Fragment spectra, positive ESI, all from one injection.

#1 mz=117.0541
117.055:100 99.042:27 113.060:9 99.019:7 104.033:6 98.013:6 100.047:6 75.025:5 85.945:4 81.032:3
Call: Likely formula C5H8O3 ([M+H]+, ion C5H9O3+). It comes off at 7.2 min.

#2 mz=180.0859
163.061:100[C6H11O5+ (NH3 lost)] 180.086:79[C6H14NO5+ (precursor)] 145.048:42[C6H9O4+ (H2O + NH3 lost)] 85.026:12 162.087:9 99.044:8[C5H7O2+ (CH7NO3 lost)] 164.063:8 158.993:8 96.970:7 146.063:7 148.055:7 119.077:7 163.026:7 161.998:6 114.058:6 81.033:5[C5H5O+ (CH9NO4 lost)] 117.047:5 135.090:5
Call: Tentative composition C6H14NO5+. Confidence 0.85. It comes off at 7.9 min.
Chance of each structure for C6H10O5 [M+NH4]+: 0.06 1,6-anhydro-b-glucose, OC1C2COC(O2)C(O)C1O; 0.04 1,5-Anhydro-fructose, O=C1COC(CO)C(O)C1O; 0.90 none of these

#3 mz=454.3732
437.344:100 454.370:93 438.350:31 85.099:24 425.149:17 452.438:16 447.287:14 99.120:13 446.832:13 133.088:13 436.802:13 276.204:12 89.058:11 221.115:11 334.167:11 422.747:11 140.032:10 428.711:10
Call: Losses from the precursor: NH3 to 437.344. It comes off at 8.0 min.

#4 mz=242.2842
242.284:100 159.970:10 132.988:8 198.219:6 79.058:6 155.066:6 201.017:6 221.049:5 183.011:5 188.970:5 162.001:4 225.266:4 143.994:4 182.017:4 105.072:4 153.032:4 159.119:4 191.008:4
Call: Tentative composition C16H36N+. It comes off at 7.5 min.

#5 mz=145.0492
145.048:100[C6H9O4+ (precursor)] 99.043:38[C5H7O2+ (CH2O2 lost)] 127.039:31[C6H7O3+ (H2O lost)] 85.028:24[C4H5O2+ (C2H4O2 lost)] 121.966:15 84.959:13 97.027:11[C5H5O2+ (CH4O2 lost)] 83.011:6[C4H3O2+ (C2H6O2 lost)] 122.020:5 115.037:5[C5H7O3+ (CH2O lost)] 131.960:5 119.018:5 86.029:3 120.966:3 102.980:3 123.966:3 83.049:3[C5H7O+ (CH2O3 lost)] 130.035:3
Call: Tentative composition C6H9O4+. This ion alone may not settle the call. Confidence 0.84. It comes off at 7.4 min.

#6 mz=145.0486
145.049:100[C6H9O4+ (precursor)] 127.038:52[C6H7O3+ (H2O lost)] 99.044:34[C5H7O2+ (CH2O2 lost)] 85.028:16[C4H5O2+ (C2H4O2 lost)] 121.964:8 122.021:8 128.044:7 117.054:5[C5H9O3+ (CO lost)] 81.027:5 97.025:5 83.047:4 109.025:4 101.024:4[C4H5O3+ (C2H4O lost)] 119.016:3 129.054:3 100.050:3 83.009:3 84.958:2
Call: Tentative composition C6H9O4+. Possibly formed in the source. Confidence 0.73. It comes off at 7.9 min.

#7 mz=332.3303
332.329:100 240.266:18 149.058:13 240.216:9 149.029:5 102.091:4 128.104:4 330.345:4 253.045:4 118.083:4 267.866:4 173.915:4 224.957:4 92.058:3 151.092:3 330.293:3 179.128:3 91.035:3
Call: Tentative composition C23H42N+. It comes off at 8.5 min.

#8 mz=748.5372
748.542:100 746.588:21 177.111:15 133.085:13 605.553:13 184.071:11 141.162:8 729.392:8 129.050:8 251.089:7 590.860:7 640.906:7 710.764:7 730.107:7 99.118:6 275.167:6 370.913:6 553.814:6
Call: By mass alone: 141.162 C10H21+, 99.118 C7H15+. It comes off at 7.2 min.

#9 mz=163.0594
117.054:100[C5H9O3+ (CH2O2 lost)] 163.059:39[C6H11O5+ (precursor)] 99.044:28[C5H7O2+ (CH2O2 + H2O lost)] 127.037:25 85.027:21[C4H5O2+ (C2H6O3 lost)] 145.051:19 115.037:8 87.045:7[C4H7O2+ (C2H4O3 lost)] 97.030:6 81.031:6 118.060:5 83.013:5[C4H3O2+ (C2H8O3 lost)] 101.025:5 143.992:4 103.039:4[C4H7O3+ (C2H4O2 lost)]
Call: Ion formula C6H11O5+; adduct and structure open. A better scan would help confirm this. Confidence 0.98. It comes off at 8.1 min.

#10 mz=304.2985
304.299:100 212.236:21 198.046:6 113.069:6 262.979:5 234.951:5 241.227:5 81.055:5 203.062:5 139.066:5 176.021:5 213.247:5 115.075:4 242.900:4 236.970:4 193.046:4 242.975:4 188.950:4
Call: Tentative composition C21H38N+. It comes off at 7.4 min.

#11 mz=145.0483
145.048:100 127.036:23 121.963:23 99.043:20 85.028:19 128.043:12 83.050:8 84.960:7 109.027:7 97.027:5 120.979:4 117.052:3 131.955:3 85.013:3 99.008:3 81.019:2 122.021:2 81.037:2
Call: Tentative composition C6H9O4+. A better scan would help confirm this. It comes off at 8.5 min.

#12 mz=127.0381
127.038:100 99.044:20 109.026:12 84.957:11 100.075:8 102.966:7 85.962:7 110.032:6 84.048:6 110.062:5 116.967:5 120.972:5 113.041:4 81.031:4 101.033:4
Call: Tentative composition C6H7O3+. It comes off at 7.6 min.

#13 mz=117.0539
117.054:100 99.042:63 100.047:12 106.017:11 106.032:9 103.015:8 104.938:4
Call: Ion formula C5H9O3+; adduct and structure open. A better scan would help confirm this. It comes off at 7.8 min.

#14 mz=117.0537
117.053:100[C5H9O3+ (precursor)] 99.044:32[C5H7O2+ (H2O lost)] 99.016:6 81.032:6[C5H5O+ (2 H2O lost)] 74.921:3
Call: Likely formula C5H8O3 ([M+H]+, ion C5H9O3+). Confidence 0.89. It comes off at 8.3 min.

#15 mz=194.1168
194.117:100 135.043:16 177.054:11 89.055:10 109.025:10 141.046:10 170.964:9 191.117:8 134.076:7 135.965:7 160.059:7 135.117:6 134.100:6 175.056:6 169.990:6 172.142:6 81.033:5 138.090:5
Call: Tentative composition C11H16NO2+. It comes off at 7.8 min.

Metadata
Organism or sample type: Homo sapiens
MS platform: maXis
Run details: blank or medium control
Study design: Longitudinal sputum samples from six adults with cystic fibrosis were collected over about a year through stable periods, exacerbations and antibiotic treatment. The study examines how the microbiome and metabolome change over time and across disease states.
Run details: material: sputum; extract: ethyl acetate and methanol; method: Bruker maXis Impact II, C18 reversed-phase LC-MS/MS; clinical group: cystic fibrosis
Project: Longitudinal CF Sputum Samples
Tags: Cystic Fibrosis
